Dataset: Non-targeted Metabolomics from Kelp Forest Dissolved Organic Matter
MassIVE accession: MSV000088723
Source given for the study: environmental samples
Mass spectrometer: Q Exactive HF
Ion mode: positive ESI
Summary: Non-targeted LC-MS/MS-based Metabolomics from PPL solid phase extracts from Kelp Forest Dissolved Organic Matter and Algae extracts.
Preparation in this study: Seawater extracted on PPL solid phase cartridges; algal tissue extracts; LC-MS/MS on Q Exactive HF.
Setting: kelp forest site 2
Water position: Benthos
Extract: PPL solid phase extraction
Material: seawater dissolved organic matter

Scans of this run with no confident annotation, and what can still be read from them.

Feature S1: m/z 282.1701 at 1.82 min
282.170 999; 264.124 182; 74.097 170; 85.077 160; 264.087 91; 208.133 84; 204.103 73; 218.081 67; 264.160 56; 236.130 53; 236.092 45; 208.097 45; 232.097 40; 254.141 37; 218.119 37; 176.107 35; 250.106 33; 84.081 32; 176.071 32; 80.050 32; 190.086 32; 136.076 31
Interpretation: Composition C15H24NO4+; not identified further.
Peak formulas, by exact mass: 74.097: C4H12N+; 80.050: C5H6N+; 84.081: C5H10N+ (C10H14O4 lost); 136.076: C8H10NO+ (C7H14O3 lost); 176.107: C11H14NO+ (C4H10O3 lost); 204.103: C12H14NO2+ (C3H10O2 lost); 208.097: C11H14NO3+ (C4H10O lost); 208.133: C12H18NO2+ (C3H6O2 lost); 218.119: C13H16NO2+ (C2H8O2 lost); 236.130: C13H18NO3+ (C2H6O lost); 264.160: C15H22NO3+ (H2O lost); 282.170: C15H24NO4+ precursor

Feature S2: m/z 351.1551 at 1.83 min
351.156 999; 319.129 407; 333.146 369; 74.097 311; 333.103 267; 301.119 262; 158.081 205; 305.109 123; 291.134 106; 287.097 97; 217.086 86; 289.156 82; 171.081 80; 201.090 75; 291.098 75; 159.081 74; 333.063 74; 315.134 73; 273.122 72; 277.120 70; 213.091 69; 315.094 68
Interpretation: C17H23N2O6+; most likely C17H22N2O6 as [M+H]+. No structure assigned. A better scan would help confirm this.
Peak formulas, by exact mass: 74.097: C4H12N+; 158.081: C7H12NO3+ (C10H11NO3 lost); 159.081: C11H11O+ (C6H12N2O5 lost); 171.081: C12H11O+ (C5H12N2O5 lost); 213.091: C14H13O2+ (C3H10N2O4 lost); 217.086: C13H13O3+ (C4H10N2O3 lost); 277.120: C14H17N2O4+ (C3H6O2 lost); 289.156: C16H21N2O3+ (CH2O3 lost); 291.098: C14H15N2O5+ (C3H8O lost); 301.119: C16H17N2O4+ (CH6O2 lost); 315.134: C17H19N2O4+ (2 H2O lost); 319.129: C16H19N2O5+ (CH4O lost); 351.156: C17H23N2O6+ precursor

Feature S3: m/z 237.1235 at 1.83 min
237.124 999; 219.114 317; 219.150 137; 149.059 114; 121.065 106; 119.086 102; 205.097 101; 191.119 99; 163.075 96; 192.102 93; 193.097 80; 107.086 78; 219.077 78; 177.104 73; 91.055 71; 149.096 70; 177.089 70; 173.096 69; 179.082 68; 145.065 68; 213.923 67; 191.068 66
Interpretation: Composition C12H17N2O3+; not identified further.
Peak formulas, by exact mass: 91.055: C7H7+ (C5H10N2O3 lost); 107.086: C8H11+ (C4H6N2O3 lost); 119.086: C9H11+ (C3H6N2O3 lost); 121.065: C8H9O+ (C4H8N2O2 lost); 145.065: C10H9O+ (C2H8N2O2 lost); 149.059: C9H9O2+ (C3H8N2O lost); 149.096: C10H13O+ (C2H4N2O2 lost); 163.075: C10H11O2+ (C2H6N2O lost); 179.082: C9H11N2O2+ (C3H6O lost); 191.119: C11H15N2O+ (CH2O2 lost); 192.102: C11H14NO2+ (CH3NO lost); 193.097: C10H13N2O2+ (C2H4O lost); 205.097: C11H13N2O2+ (CH4O lost); 237.124: C12H17N2O3+ precursor
Structure candidates for C12H16N2O3 [M+H]+, most likely first: Cyclobarbital, CCC1(C2=CCCCC2)C(=O)NC(=O)NC1=O: 0.09; Hexobarbital, CN1C(=O)NC(=O)C(C)(C2=CCCCC2)C1=O: 0.06; something else: 0.85

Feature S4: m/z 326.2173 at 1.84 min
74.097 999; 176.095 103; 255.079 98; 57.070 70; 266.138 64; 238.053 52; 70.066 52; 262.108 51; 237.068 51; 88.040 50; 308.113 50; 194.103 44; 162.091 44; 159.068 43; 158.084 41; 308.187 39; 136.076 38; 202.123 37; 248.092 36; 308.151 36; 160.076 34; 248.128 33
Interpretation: Tentative composition C14H32NO7+. The call may need more than this one scan.
Peak formulas, by exact mass: 57.070: C4H9+; 162.091: C10H12NO+ (C4H20O6 lost); 194.103: C7H16NO5+ (C7H16O2 lost)

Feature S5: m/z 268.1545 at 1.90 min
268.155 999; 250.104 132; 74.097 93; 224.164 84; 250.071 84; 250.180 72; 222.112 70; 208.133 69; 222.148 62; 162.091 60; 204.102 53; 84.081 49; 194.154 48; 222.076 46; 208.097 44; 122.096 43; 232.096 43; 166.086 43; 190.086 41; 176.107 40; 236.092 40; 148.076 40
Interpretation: Composition C14H22NO4+; not identified further.
Peak formulas, by exact mass: 74.097: C4H12N+ (C10H10O4 lost); 84.081: C5H10N+ (C9H12O4 lost); 122.096: C8H12N+ (C6H10O4 lost); 148.076: C9H10NO+ (C5H12O3 lost); 162.091: C10H12NO+ (C4H10O3 lost); 166.086: C9H12NO2+ (C5H10O2 lost); 176.107: C11H14NO+ (C3H8O3 lost); 190.086: C11H12NO2+ (C3H10O2 lost); 194.154: C12H20NO+ (C2H2O3 lost); 204.102: C12H14NO2+ (C2H8O2 lost); 208.097: C11H14NO3+ (C3H8O lost); 208.133: C12H18NO2+ (C2H4O2 lost); 222.112: C12H16NO3+ (C2H6O lost); 224.164: C13H22NO2+ (CO2 lost); 268.155: C14H22NO4+ precursor

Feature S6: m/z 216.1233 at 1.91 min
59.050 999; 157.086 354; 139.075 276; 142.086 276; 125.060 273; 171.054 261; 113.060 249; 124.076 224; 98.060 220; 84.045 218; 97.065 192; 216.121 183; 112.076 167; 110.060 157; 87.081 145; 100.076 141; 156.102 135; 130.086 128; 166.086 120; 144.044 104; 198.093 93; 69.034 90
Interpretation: C10H18NO4+; most likely C10H17NO4 as [M+H]+. No structure assigned.
Peak formulas, by exact mass: 59.050: C3H7O+ (C7H11NO3 lost); 69.034: C4H5O+ (C6H13NO3 lost); 84.045: C4H6NO+ (C6H12O3 lost); 87.081: C5H11O+ (C5H7NO3 lost); 97.065: C6H9O+ (C4H9NO3 lost); 98.060: C5H8NO+ (C5H10O3 lost); 100.076: C5H10NO+ (C5H8O3 lost); 110.060: C6H8NO+ (C4H10O3 lost); 112.076: C6H10NO+ (C4H8O3 lost); 113.060: C6H9O2+ (C4H9NO2 lost); 124.076: C7H10NO+ (C3H8O3 lost); 125.060: C7H9O2+ (C3H9NO2 lost); 130.086: C6H12NO2+ (C4H6O2 lost); 139.075: C8H11O2+ (C2H7NO2 lost); 142.086: C7H12NO2+ (C3H6O2 lost); 156.102: C8H14NO2+ (C2H4O2 lost); 157.086: C8H13O3+ (C2H5NO lost); 166.086: C9H12NO2+ (CH6O2 lost); 216.121: C10H18NO4+ precursor

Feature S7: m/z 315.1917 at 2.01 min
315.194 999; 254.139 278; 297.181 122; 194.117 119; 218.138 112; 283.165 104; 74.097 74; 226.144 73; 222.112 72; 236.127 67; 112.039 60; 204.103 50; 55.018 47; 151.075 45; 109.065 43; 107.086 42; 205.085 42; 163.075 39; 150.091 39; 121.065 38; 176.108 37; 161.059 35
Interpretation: Neutral losses: H2O to 297.181, CH4O to 283.165. Fragments with one fitting formula: 150.091 C9H12NO+, 121.065 C8H9O+, 112.039 C5H6NO2+, 109.065 C7H9O+, 107.086 C8H11+, 74.097 C4H12N+. No confident formula. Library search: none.

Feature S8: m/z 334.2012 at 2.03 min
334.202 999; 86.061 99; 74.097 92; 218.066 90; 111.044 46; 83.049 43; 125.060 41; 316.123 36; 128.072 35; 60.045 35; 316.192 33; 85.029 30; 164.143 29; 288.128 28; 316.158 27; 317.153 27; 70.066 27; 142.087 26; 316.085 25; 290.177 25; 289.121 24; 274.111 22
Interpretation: C19H28NO4+; most likely C19H27NO4 as [M+H]+. No structure assigned.
Peak formulas, by exact mass: 60.045: C2H6NO+; 70.066: C4H8N+; 74.097: C4H12N+; 83.049: C5H7O+; 85.029: C4H5O2+; 86.061: C4H8NO+; 111.044: C6H7O2+; 125.060: C7H9O2+; 128.072: C6H10NO2+; 142.087: C7H12NO2+ (C12H16O2 lost); 164.143: C11H18N+ (C8H10O4 lost); 316.192: C19H26NO3+ (H2O lost); 334.202: C19H28NO4+ precursor

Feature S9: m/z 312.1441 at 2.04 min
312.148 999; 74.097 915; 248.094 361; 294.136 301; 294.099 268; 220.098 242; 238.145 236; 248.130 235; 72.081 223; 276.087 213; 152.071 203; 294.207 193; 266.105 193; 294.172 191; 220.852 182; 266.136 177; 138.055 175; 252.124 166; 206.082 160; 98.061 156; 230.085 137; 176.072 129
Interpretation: Neutral losses: C2H4O2 to 252.124, CH2O2 + H2O to 248.130, C2H2O3 to 238.145. Fragments with one fitting formula: 152.071 C8H10NO2+, 138.055 C7H8NO2+, 98.061 C5H8NO+, 74.097 C4H12N+, 72.081 C4H10N+. No confident formula. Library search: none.

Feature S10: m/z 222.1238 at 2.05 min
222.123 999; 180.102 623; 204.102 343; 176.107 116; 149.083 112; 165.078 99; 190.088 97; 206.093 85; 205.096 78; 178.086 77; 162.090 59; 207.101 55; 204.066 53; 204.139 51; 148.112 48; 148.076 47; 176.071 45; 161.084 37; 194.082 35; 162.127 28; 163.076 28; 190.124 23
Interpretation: Tentative composition C11H16N3O2+. The call may need more than this one scan.
Peak formulas, by exact mass: 148.076: C9H10NO+ (C2H6N2O lost); 148.112: C10H14N+ (CH2N2O2 lost); 149.083: C9H11NO+•; 163.076: C10H11O2+ (CH5N3 lost); 165.078: C9H11NO2+•; 176.071: C10H10NO2+ (CH6N2 lost); 180.102: C10H14NO2+ (CH2N2 lost); 206.093: C10H12N3O2+ (CH4 lost); 222.123: C11H16N3O2+ precursor
Structure candidates for C11H15N3O2 [M+H]+, most likely first: 7,8-dimethoxy-4,5-dihydro-1H-1,3-benzodiazepin-2-amine, COc1cc2c(cc1OC)NC(N)=NCC2: 0.31; 5-(3,4-dimethoxyphenyl)-4,5-dihydro-1H-imidazol-2-amine, COc1ccc(C2CN=C(N)N2)cc1OC: 0.08; something else: 0.61

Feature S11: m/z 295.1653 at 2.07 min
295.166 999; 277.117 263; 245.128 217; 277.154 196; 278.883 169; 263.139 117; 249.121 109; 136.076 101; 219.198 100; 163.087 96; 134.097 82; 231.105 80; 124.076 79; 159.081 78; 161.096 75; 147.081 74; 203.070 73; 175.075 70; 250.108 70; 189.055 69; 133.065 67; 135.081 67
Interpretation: Composition C15H23N2O4+; not identified further. A better scan would help confirm this.
Peak formulas, by exact mass: 124.076: C7H10NO+ (C8H13NO3 lost); 133.065: C9H9O+ (C6H14N2O3 lost); 134.097: C9H12N+ (C6H11NO4 lost); 135.081: C9H11O+ (C6H12N2O3 lost); 136.076: C8H10NO+ (C7H13NO3 lost); 147.081: C10H11O+ (C5H12N2O3 lost); 159.081: C11H11O+ (C4H12N2O3 lost); 161.096: C11H13O+ (C4H10N2O3 lost); 163.087: C9H11N2O+ (C6H12O3 lost); 175.075: C11H11O2+ (C4H12N2O2 lost); 203.070: C12H11O3+ (C3H12N2O lost); 245.128: C14H17N2O2+ (CH6O2 lost); 250.108: C13H16NO4+ (C2H7N lost); 263.139: C14H19N2O3+ (CH4O lost); 295.166: C15H23N2O4+ precursor

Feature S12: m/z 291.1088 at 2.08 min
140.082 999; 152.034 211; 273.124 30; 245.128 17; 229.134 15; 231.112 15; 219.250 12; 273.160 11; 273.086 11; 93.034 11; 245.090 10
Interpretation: Tentative composition C13H15N4O4+.
Peak formulas, by exact mass: 140.082: C6H10N3O+ (C7H5NO3 lost); 152.034: C7H6NO3+ (C6H9N3O lost)

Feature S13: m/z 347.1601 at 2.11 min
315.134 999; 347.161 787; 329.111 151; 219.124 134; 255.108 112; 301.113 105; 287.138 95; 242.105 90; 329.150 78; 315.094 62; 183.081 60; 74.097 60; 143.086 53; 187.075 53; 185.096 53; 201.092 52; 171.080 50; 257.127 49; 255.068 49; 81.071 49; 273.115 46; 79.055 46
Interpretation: C18H23N2O5+; most likely C18H22N2O5 as [M+H]+. No structure assigned.

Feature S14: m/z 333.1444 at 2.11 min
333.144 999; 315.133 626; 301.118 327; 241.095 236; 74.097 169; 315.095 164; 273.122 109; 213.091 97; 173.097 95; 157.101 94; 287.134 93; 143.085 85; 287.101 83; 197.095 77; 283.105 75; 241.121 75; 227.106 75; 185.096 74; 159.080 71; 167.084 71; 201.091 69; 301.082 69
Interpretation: Tentative composition C17H21N2O5+.

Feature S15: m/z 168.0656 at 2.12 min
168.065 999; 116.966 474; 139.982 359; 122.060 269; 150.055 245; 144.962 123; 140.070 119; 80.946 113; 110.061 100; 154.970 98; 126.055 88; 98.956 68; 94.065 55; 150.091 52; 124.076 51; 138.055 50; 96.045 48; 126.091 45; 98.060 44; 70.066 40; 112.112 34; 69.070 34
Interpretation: Composition C8H10NO3+; not identified further.

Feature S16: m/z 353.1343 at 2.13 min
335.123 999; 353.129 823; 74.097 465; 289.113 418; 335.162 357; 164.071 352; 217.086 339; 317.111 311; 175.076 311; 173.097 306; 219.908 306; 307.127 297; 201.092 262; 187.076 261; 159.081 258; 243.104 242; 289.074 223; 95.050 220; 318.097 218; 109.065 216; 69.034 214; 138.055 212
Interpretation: Tentative composition C16H21N2O7+. A better scan would help confirm this.
Peak formulas, by exact mass: 69.034: C4H5O+; 74.097: C4H12N+; 95.050: C6H7O+; 109.065: C7H9O+; 138.055: C7H8NO2+; 159.081: C11H11O+ (C5H10N2O6 lost); 164.071: C9H10NO2+ (C7H11NO5 lost); 173.097: C12H13O+ (C4H8N2O6 lost); 175.076: C11H11O2+ (C5H10N2O5 lost); 187.076: C12H11O2+ (C4H10N2O5 lost); 201.092: C13H13O2+ (C3H8N2O5 lost); 217.086: C13H13O3+ (C3H8N2O4 lost)

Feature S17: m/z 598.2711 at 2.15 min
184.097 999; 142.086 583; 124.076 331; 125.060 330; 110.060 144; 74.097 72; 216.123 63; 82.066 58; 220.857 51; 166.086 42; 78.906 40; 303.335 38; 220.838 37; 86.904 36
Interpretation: Tentative composition C25H44NO15+.
Peak formulas, by exact mass: 74.097: C4H12N+; 82.066: C5H8N+; 110.060: C6H8NO+; 124.076: C7H10NO+; 125.060: C7H9O2+; 142.086: C7H12NO2+; 166.086: C9H12NO2+; 184.097: C9H14NO3+; 216.123: C10H18NO4+

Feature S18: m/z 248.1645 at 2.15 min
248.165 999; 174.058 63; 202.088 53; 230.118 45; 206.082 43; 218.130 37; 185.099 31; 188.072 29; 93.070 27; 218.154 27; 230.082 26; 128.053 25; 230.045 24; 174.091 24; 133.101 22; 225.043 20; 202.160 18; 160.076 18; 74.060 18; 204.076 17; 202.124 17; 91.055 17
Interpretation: Tentative composition C15H22NO2+.

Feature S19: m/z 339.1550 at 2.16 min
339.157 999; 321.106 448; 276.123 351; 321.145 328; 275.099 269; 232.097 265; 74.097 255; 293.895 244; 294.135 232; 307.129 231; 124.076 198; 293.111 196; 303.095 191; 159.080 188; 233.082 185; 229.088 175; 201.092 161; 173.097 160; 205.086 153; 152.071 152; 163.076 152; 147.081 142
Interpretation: Composition C16H23N2O6+; not identified further. A better scan would help confirm this.
Peak formulas, by exact mass: 74.097: C4H12N+; 124.076: C7H10NO+; 147.081: C10H11O+ (C6H12N2O5 lost); 152.071: C8H10NO2+ (C8H13NO4 lost); 159.080: C11H11O+ (C5H12N2O5 lost); 163.076: C10H11O2+ (C6H12N2O4 lost); 173.097: C12H13O+ (C4H10N2O5 lost); 201.092: C13H13O2+ (C3H10N2O4 lost); 205.086: C12H13O3+ (C4H10N2O3 lost); 232.097: C13H14NO3+ (C3H9NO3 lost); 233.082: C13H13O4+ (C3H10N2O2 lost); 276.123: C15H18NO4+ (CH5NO2 lost); 294.135: C15H20NO5+ (CH3NO lost); 307.129: C15H19N2O5+ (CH4O lost); 321.145: C16H21N2O5+ (H2O lost); 339.157: C16H23N2O6+ precursor

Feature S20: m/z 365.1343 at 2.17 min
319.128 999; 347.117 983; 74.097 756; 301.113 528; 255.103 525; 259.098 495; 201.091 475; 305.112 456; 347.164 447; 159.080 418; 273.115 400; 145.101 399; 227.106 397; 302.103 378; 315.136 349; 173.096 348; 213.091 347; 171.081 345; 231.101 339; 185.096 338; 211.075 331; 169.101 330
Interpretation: Tentative composition C17H21N2O7+. Another ion of the same compound would help confirm this.
Peak formulas, by exact mass: 74.097: C4H12N+; 145.101: C11H13+; 159.080: C11H11O+; 171.081: C12H11O+ (C5H10N2O6 lost); 173.096: C12H13O+ (C5H8N2O6 lost); 185.096: C13H13O+ (C4H8N2O6 lost); 201.091: C13H13O2+ (C4H8N2O5 lost); 211.075: C14H11O2+ (C3H10N2O5 lost); 213.091: C14H13O2+ (C3H8N2O5 lost); 255.103: C16H15O3+ (CH6N2O4 lost); 259.098: C15H15O4+ (C2H6N2O3 lost); 302.103: C16H16NO5+ (CH5NO2 lost)

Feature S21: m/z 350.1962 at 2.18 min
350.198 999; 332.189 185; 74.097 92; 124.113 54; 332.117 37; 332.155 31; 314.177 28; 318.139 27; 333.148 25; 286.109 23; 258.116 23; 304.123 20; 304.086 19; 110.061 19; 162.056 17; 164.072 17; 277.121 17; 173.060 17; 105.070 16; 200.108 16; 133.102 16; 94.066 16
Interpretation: Tentative composition C19H28NO5+.

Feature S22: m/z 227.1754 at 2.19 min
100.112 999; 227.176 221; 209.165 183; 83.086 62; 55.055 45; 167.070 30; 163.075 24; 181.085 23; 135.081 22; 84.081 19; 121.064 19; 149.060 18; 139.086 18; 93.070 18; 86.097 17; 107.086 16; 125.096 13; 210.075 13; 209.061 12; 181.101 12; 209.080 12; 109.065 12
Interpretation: [M+H]+ of C12H22N2O2; best candidate, uncertain: 1,8-diazacyclotetradecane-2,7-dione, O=C1CCCCC(=O)NCCCCCCN1.
Peak formulas, by exact mass: 55.055: C4H7+ (C8H16N2O2 lost); 83.086: C6H11+ (C6H12N2O2 lost); 100.112: C6H14N+ (C6H9NO2 lost); 209.165: C12H21N2O+ (H2O lost); 227.176: C12H23N2O2+ precursor
Structure candidates for C12H22N2O2 [M+H]+, most likely first: 1,8-diazacyclotetradecane-2,7-dione, O=C1CCCCC(=O)NCCCCCCN1: 0.62; something else: 0.38
